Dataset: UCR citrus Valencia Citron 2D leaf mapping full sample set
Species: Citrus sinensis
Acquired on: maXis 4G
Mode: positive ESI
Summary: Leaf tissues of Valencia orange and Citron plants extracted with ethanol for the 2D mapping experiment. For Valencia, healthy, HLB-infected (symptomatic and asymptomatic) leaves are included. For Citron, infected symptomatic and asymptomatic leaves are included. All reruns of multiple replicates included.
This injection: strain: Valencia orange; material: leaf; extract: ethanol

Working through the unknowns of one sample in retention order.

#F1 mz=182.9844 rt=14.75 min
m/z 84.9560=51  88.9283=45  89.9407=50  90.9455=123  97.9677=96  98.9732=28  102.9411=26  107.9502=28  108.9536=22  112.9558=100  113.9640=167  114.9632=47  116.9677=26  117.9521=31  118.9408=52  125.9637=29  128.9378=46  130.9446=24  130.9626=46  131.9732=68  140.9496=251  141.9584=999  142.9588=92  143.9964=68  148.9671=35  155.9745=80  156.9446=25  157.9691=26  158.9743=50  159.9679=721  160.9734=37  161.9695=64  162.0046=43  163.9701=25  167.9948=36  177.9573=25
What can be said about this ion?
Likely inorganic or metal-containing ion. Confidence 0.80.

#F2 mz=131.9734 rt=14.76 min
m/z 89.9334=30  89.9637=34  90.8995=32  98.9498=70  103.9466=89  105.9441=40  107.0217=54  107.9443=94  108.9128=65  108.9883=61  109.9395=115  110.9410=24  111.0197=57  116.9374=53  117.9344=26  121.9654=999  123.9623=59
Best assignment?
Likely inorganic or metal-containing ion. Confidence 0.80.

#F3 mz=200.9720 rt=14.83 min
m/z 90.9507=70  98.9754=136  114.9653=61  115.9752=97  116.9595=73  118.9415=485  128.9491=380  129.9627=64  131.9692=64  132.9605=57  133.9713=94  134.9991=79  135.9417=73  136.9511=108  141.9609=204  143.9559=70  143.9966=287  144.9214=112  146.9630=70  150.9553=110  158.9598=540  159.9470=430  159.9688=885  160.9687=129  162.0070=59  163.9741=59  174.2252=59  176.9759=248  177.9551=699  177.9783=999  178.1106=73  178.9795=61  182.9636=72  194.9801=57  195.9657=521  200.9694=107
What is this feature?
Likely inorganic or metal-containing ion. Confidence 0.80.
